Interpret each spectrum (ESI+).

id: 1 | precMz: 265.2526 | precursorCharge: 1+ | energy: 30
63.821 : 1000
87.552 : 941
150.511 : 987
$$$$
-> The ion is C18H33O+. This scan alone may not settle the call. Much of the strong signal is not assigned to this ion. It comes off at 229 s.

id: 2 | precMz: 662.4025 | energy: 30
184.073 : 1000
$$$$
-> Likely formula C33H60NO10P ([M+H]+, ion C33H61NO10P+). Likely class: Glycerophospholipids. Estimated probability 0.90. The spectrum may be mixed. It comes off at 230 s.
Assigned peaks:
- 184.073 C5H15NO4P+

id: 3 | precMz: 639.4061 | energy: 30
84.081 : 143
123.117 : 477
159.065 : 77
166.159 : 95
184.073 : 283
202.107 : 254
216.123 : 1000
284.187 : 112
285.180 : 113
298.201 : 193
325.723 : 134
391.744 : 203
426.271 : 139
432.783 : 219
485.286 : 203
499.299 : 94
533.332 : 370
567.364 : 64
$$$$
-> By mass alone: 166.159 C11H20N+, 159.065 C7H11O4+, 123.117 C9H15+, 84.081 C5H10N+. It comes off at 230 s.

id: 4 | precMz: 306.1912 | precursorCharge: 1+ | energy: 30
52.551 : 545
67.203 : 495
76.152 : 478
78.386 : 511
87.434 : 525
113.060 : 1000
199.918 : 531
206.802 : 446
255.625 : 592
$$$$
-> The ion is C14H28NO6+. This scan alone may not settle the call. Much of the strong signal is not assigned to this ion. It comes off at 229 s.

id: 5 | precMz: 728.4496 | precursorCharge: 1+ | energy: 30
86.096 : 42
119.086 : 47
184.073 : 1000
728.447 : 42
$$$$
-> Likely formula C38H66NO10P ([M+H]+, ion C38H67NO10P+). Estimated probability 0.71. It comes off at 230 s.
Assigned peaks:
- 86.096 C5H12N+
- 119.086 C9H11+
- 184.073 C5H15NO4P+
- 728.447 precursor

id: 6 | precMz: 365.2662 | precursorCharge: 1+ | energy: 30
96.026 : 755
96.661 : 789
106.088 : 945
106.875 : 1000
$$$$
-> Ion formula probably C20H38NaO4+. This ion alone may not settle the call. Much of the strong signal is not assigned to this ion. The spectrum may be mixed. It comes off at 230 s.

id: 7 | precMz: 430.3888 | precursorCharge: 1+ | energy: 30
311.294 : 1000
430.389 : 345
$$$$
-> Ion formula probably C25H52NO4+. Estimated probability 0.89. It comes off at 227 s.
Assigned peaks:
- 311.294 C20H39O2+ loss of C5H13NO2
- 430.389 precursor
Chance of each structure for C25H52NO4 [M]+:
- 21% bis(2-hydroxyethyl)-methyl-(2-octadecanoyloxyethyl)azanium, CCCCCCCCCCCCCCCCCC(=O)OCC[N+](C)(CCO)CCO
- 79% none of these

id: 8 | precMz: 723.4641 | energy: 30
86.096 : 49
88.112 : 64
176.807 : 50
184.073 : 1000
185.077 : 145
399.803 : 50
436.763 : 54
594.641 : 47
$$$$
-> Tentatively the lipid PC 28:2;O3 (C36H68NO11P, [M+H]+). What was isolated is the M+1 isotope of that ion. Estimated probability 0.63. It comes off at 230 s.

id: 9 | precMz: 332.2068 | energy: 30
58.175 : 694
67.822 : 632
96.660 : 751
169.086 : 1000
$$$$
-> Ion formula probably C16H30NO6+. This scan alone may not settle the call. Much of the strong signal is not assigned to this ion. It comes off at 232 s.

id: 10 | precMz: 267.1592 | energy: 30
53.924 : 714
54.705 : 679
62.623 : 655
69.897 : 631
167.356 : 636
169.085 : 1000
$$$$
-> Ion formula probably C15H23O4+. Much of the strong signal is not assigned to this ion. The spectrum may be mixed. It comes off at 227 s.

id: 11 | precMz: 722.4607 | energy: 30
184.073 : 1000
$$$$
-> Tentatively the lipid PC 28:2;O3 (C36H68NO11P, [M+H]+). Estimated probability 0.69. It comes off at 227 s.
Assigned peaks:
- 184.073 C5H15NO4P+

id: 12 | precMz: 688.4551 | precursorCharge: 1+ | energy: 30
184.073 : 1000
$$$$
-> Ion formula probably C36H67NO9P+. Likely class: Glycerophospholipids. Estimated probability 0.79. It comes off at 230 s.
Assigned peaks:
- 184.073 C5H15NO4P+

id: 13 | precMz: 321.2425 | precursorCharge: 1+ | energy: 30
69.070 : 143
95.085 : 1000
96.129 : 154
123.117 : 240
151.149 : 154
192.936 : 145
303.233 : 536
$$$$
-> Likely formula C20H32O3 ([M+H]+, ion C20H33O3+). Estimated probability 0.86. It comes off at 228 s.
Assigned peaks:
- 69.070 C5H9+
- 95.085 C7H11+
- 123.117 C9H15+ loss of C11H18O3

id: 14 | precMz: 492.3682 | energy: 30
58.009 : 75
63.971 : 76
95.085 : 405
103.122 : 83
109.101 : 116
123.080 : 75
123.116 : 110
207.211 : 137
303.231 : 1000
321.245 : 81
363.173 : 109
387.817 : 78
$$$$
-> Ion formula probably C29H50NO5+. Estimated probability 0.77. It comes off at 227 s.
Assigned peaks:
- 95.085 C7H11+
- 109.101 C8H13+
- 123.080 C8H11O+
- 123.116 C9H15+
- 207.211 C15H27+
- 303.231 C20H31O2+ loss of C9H19NO3

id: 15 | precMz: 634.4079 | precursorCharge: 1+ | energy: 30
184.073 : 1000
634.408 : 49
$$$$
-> Tentatively the lipid PC 24:2;O (C32H60NO9P, [M+H]+). Estimated probability 0.85. It comes off at 229 s.
Assigned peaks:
- 184.073 C5H15NO4P+
- 634.408 precursor

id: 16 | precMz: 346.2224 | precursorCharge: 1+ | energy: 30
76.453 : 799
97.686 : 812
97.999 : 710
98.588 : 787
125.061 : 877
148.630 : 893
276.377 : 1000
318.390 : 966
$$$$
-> Ion formula probably C17H32NO6+. This scan alone may not settle the call. Much of the strong signal is not assigned to this ion. It comes off at 228 s.

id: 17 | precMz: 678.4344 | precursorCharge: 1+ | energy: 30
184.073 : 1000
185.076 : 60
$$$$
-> Tentatively the lipid PC 26:2;O2 (C34H64NO10P, [M+H]+). Estimated probability 0.70. It comes off at 227 s.
Assigned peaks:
- 184.073 C5H15NO4P+

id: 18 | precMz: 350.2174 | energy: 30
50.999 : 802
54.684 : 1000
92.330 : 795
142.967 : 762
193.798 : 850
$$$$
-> Ion formula probably C16H32NO7+. This scan alone may not settle the call. Much of the strong signal is not assigned to this ion. It comes off at 230 s.

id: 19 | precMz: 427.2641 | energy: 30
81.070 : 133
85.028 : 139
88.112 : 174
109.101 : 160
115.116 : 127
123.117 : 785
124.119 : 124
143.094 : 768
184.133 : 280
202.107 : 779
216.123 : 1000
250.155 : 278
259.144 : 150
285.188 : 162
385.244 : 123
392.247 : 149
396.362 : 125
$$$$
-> By mass alone: 123.117 C9H15+, 109.101 C8H13+, 88.112 C5H14N+, 85.028 C4H5O2+, 81.070 C6H9+. The spectrum may be mixed. It comes off at 230 s.

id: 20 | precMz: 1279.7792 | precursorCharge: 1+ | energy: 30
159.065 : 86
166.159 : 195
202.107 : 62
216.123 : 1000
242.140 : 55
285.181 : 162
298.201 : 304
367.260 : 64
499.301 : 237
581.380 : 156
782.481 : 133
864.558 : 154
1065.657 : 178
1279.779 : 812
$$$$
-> By mass alone: 166.159 C11H20N+, 159.065 C7H11O4+. It comes off at 230 s.

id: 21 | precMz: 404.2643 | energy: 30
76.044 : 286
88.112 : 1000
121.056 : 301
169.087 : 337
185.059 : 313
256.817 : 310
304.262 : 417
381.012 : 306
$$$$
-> Ion formula probably C20H38NO7+. This scan alone may not settle the call. The spectrum may be mixed. It comes off at 229 s.

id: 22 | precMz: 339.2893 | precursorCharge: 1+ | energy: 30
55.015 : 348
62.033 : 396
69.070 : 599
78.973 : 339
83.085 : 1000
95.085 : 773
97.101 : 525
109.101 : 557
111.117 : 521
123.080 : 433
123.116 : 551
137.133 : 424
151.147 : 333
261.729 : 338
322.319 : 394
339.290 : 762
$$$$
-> Ion formula probably C21H39O3+. Possibly formed in the source. Estimated probability 0.84. The spectrum may be mixed. It comes off at 228 s.
Assigned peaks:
- 69.070 C5H9+
- 83.085 C6H11+
- 95.085 C7H11+
- 97.101 C7H13+
- 109.101 C8H13+
- 111.117 C8H15+
- 123.080 C8H11O+
- 123.116 C9H15+
- 137.133 C10H17+
- 339.290 precursor

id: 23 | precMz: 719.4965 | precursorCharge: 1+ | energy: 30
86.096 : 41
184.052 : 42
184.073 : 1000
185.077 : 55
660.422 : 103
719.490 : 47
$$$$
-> Neutral losses: C3H9N to 660.422. Tentative formulas, best first: C37H72N2O9P+, score 0.52. Assuming C37H72N2O9P+: main product ions: 660.422 C34H63NO9P+, 184.073 C5H15NO4P+, 86.096 C5H12N+. It comes off at 231 s.

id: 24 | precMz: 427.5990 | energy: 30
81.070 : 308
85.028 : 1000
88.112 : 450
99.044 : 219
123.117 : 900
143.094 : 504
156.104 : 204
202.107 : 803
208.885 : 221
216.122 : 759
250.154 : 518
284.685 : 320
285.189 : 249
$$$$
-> By mass alone: 123.117 C9H15+, 99.044 C5H7O2+, 88.112 C5H14N+, 85.028 C4H5O2+, 81.070 C6H9+. The spectrum may be mixed. It comes off at 231 s.

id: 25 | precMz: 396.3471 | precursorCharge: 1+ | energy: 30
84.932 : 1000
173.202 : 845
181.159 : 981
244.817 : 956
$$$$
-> Ion formula probably C24H46NO3+. Much of the strong signal is not assigned to this ion. It comes off at 228 s.

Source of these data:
Source: Caenorhabditis elegans
Mass spectrometer: Thermo Orbitrap ID-X Tribrid
Genotype: osm-8(dr170) mutant
Medium: NGM plates with OP50, 51 mM NaCl
Material: whole worms (day 1 adults)
Time: day 1 adult
Method: positive mode lipidomics, C18
Run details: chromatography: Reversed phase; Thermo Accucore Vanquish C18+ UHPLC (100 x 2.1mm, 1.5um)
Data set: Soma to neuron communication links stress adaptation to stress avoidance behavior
